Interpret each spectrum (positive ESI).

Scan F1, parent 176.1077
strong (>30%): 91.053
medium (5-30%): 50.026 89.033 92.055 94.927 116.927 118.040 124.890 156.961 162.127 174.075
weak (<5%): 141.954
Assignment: Best ion formula, uncertain: C11H14NO+. This scan alone may not settle the call. It comes off at 233 s.
Peak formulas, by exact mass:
  91.053 C7H7+ (loss of C4H7NO)

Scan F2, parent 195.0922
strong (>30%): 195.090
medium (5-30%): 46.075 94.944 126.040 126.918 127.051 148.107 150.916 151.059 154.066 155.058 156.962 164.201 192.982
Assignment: Best ion formula, uncertain: C13H11N2+. This scan alone may not settle the call. Much of the strong signal is not assigned to this ion. It comes off at 195 s.

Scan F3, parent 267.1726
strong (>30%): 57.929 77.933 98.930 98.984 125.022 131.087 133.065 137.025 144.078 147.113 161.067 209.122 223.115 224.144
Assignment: Composition C12H28O4P+; not identified further. This scan alone may not settle the call. Much of the strong signal is not assigned to this ion. It comes off at 344 s.

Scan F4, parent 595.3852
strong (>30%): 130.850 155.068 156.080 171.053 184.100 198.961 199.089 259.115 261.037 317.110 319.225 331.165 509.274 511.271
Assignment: Best ion formula, uncertain: C33H55O9+. This scan alone may not settle the call. It comes off at 370 s.

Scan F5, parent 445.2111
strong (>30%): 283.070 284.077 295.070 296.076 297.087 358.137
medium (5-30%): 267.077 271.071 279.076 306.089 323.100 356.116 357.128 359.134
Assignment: [M+H]+ of C22H28N4O6; best candidate, uncertain: mitoxantrone, O=C1c2c(O)ccc(O)c2C(=O)c2c(NCCNCCO)ccc(NCCNCCO)c21. It comes off at 192 s.
Ranked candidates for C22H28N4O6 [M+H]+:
  mitoxantrone, O=C1c2c(O)ccc(O)c2C(=O)c2c(NCCNCCO)ccc(NCCNCCO)c21 (0.64)
  O=C1c2c(O)ccc(NCCNCCO)c2C(=O)c2c(NCCNCCO)ccc(O)c21 (0.04)
  O=C1c2ccc(NCCNCCO)c(NCCNCCO)c2C(=O)c2c(O)ccc(O)c21 (0.04)
  CC(O)NCCNc1ccc(NCCNC(C)O)c2c1C(=O)c1c(O)ccc(O)c1C2=O (0.03)
  none of these (0.25)
Peak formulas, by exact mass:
  358.137 C18H20N3O5+ (loss of C4H9NO)
  357.128 C20H21O6+ (loss of C2H8N4)
  323.100 C13H15N4O6+ (loss of C9H14)

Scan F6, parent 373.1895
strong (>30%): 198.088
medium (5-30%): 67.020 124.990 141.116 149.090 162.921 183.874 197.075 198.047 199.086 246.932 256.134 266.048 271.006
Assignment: Best ion formula, uncertain: C22H26N2NaO2+. This ion alone may not settle the call. It comes off at 229 s.
Peak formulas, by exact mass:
  256.134 C16H18NO2+ (loss of C6H8NNa)
  198.088 C11H13NNaO+ (loss of C11H13NO)
  67.020 C4H3O+

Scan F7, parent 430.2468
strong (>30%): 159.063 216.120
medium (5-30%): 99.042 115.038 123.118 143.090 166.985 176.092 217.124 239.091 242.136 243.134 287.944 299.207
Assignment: Likely COC(=O)CCC(=O)OCCN1C(C)(C)CC(OC(=O)CCC(=O)OC)CC1(C)C (C21H35NO8, [M+H]+). This scan alone may not settle the call. It comes off at 205 s.
Ranked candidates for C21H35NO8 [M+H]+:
  COC(=O)CCC(=O)OCCN1C(C)(C)CC(OC(=O)CCC(=O)OC)CC1(C)C (0.73)
  none of these (0.27)
Peak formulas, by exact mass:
  242.136 C12H20NO4+ (loss of C9H16O4)
  239.091 C12H15O5+ (loss of C9H21NO3)
  216.120 C10H18NO4+
  176.092 C7H14NO4+
  159.063 C7H11O4+ from *CCOC(=O)CCC(=O)OC
  123.118 C9H15+
  115.038 C5H7O3+ from *C(=O)CCC(=O)OC
  99.042 C5H7O2+

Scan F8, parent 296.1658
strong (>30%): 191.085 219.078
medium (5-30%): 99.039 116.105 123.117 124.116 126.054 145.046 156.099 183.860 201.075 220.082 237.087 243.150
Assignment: [M+H]+ of C19H21NO2; best candidate, uncertain: CCCN1CCc2cccc3c2C1Cc1ccc(O)c(O)c1-3. It comes off at 195 s.
Ranked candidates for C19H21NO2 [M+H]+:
  CCCN1CCc2cccc3c2C1Cc1ccc(O)c(O)c1-3 (0.57)
  CC(C)N1CCc2cccc3c2C1Cc1ccc(O)c(O)c1-3 (0.03)
  none of these (0.40)
Peak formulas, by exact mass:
  219.078 C16H11O+ (loss of C3H11NO)
  191.085 C15H11+ (loss of C4H11NO2)
  126.054 C6H8NO2+ (loss of C13H14)
  123.117 C9H15+ (loss of C10H7NO2)
  116.105 C6H14NO+ (loss of C13H8O)

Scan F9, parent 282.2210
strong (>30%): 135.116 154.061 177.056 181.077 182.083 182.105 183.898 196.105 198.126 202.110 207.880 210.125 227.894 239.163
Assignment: Best ion formula, uncertain: C20H28N+. This scan alone may not settle the call. Much of the strong signal is not assigned to this ion. It comes off at 293 s.

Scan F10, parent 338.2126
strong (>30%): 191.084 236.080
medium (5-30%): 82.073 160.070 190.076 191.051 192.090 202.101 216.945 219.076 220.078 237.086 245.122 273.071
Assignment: Best ion formula, uncertain: C22H28NO2+. Much of the strong signal is not assigned to this ion. It comes off at 259 s.

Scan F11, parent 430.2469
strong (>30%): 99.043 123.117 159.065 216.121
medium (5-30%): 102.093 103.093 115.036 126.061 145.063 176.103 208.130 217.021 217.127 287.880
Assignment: Likely COC(=O)CCC(=O)OCCN1C(C)(C)CC(OC(=O)CCC(=O)OC)CC1(C)C (C21H35NO8, [M+H]+). This scan alone may not settle the call. It comes off at 208 s.
Ranked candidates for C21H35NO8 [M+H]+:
  COC(=O)CCC(=O)OCCN1C(C)(C)CC(OC(=O)CCC(=O)OC)CC1(C)C (0.73)
  none of these (0.27)
Peak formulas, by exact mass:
  216.121 C10H18NO4+
  159.065 C7H11O4+ from *CCOC(=O)CCC(=O)OC
  145.063 C10H9O+
  123.117 C9H15+
  99.043 C5H7O2+

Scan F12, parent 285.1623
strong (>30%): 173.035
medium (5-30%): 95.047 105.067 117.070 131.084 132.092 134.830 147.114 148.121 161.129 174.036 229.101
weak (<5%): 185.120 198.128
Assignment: C15H26O3P+; most likely C15H25O3P as [M+H]+. No structure assigned. This scan alone may not settle the call. It comes off at 352 s.
Peak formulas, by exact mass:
  173.035 C7H10O3P+ (loss of C8H16)
  131.084 C10H11+ (loss of C5H15O3P)
  117.070 C9H9+ (loss of C6H17O3P)

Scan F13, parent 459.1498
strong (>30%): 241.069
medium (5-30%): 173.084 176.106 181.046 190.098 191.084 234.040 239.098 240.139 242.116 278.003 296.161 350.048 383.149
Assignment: Composition C18H28NaO12+; not identified further. This scan alone may not settle the call. It comes off at 216 s.
Peak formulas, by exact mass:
  181.046 C7H10NaO4+

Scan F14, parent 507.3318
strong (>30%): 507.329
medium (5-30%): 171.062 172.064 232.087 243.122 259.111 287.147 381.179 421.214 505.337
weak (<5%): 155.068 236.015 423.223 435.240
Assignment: Best ion formula, uncertain: C29H47O7+. This scan alone may not settle the call. It comes off at 374 s.

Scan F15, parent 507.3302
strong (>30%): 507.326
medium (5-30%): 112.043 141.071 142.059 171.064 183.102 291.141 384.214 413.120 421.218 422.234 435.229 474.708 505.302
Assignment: Best ion formula, uncertain: C29H47O7+. This scan alone may not settle the call. It comes off at 373 s.

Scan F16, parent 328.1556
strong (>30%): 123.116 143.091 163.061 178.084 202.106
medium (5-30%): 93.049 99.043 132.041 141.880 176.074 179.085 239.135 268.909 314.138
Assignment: Best ion formula, uncertain: C19H22NO4+. Much of the strong signal is not assigned to this ion. It comes off at 197 s.

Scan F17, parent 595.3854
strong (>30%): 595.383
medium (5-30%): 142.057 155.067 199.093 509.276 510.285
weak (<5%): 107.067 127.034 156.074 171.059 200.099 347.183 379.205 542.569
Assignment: Best ion formula, uncertain: C33H55O9+. This scan alone may not settle the call. It comes off at 372 s.

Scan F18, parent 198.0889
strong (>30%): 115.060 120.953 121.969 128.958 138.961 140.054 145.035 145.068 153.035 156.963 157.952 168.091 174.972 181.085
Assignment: Best ion formula, uncertain: C11H13NNaO+. This ion alone may not settle the call. Much of the strong signal is not assigned to this ion. It comes off at 225 s.

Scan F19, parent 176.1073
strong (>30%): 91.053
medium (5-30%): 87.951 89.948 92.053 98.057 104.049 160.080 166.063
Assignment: C11H14NO+; most likely C11H13NO as [M+H]+. No structure assigned. It comes off at 226 s.
Ranked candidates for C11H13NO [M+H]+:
  1-benzylpyrrolidin-2-one, O=C1CCCN1Cc1ccccc1 (0.26)
  N-benzylcyclopropanecarboxamide, O=C(NCc1ccccc1)C1CC1 (0.06)
  none of these (0.68)
Peak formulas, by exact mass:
  104.049 C7H6N+ (loss of C4H8O)
  91.053 C7H7+ (loss of C4H7NO)

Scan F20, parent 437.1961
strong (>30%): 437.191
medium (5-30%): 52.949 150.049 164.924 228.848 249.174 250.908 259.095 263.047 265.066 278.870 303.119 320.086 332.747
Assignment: Best ion formula, uncertain: C24H30NaO6+. This ion alone may not settle the call. It comes off at 312 s.

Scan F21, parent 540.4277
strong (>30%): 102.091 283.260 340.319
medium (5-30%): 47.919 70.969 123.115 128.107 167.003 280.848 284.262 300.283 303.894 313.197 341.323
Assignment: Best ion formula, uncertain: C31H58NO6+. This scan alone may not settle the call. It comes off at 366 s.
Peak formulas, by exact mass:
  340.319 C21H42NO2+
  313.197 C17H29O5+
  283.260 C18H35O2+
  128.107 C7H14NO+
  102.091 C5H12NO+

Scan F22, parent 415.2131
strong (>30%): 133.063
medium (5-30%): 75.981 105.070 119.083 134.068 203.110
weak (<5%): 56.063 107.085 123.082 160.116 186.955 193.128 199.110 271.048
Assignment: Best ion formula, uncertain: C24H31O6+. This scan alone may not settle the call. It comes off at 338 s.
Peak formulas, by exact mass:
  199.110 C14H15O+
  133.063 C9H9O+
  123.082 C8H11O+
  107.085 C8H11+
  105.070 C8H9+

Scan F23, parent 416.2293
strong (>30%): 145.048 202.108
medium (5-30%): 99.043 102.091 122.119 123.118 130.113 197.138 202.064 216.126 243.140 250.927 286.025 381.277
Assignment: Composition C20H34NO8+; not identified further. This scan alone may not settle the call. Much of the strong signal is not assigned to this ion. It comes off at 193 s.

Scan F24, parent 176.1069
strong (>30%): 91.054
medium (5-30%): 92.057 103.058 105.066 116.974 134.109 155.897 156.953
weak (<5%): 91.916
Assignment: Best ion formula, uncertain: C11H14NO+. It comes off at 225 s.
Peak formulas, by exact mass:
  91.054 C7H7+ (loss of C4H7NO)

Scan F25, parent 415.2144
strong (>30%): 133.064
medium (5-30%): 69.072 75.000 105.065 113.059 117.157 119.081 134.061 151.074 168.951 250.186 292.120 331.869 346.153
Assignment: Best ion formula, uncertain: C24H31O6+. This scan alone may not settle the call. Much of the strong signal is not assigned to this ion. It comes off at 331 s.

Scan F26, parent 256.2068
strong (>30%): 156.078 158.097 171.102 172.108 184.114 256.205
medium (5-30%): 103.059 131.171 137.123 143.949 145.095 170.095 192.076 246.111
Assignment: Best ion formula, uncertain: C18H26N+. Much of the strong signal is not assigned to this ion. It comes off at 348 s.

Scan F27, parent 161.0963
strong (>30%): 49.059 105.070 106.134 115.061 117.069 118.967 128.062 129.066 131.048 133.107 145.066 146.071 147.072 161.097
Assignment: Best ion formula, uncertain: C11H13O+. Much of the strong signal is not assigned to this ion. It comes off at 362 s.

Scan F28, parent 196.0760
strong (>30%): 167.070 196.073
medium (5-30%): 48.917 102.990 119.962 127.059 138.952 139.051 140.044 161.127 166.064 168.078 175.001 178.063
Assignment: Composition C13H10NO+; not identified further. Much of the strong signal is not assigned to this ion. It comes off at 240 s.

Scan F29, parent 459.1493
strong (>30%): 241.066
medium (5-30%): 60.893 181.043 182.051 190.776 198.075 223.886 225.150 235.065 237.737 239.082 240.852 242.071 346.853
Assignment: Composition C18H28NaO12+; not identified further. This scan alone may not settle the call. It comes off at 211 s.

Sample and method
MS platform: maXis
Preparation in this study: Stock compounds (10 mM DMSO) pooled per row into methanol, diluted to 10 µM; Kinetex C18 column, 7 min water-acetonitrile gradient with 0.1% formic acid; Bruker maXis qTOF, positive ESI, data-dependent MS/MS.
Run details: dose: 10 µM; run type: standard; extract: methanol
Title: NIH Pharmacologically Active Library
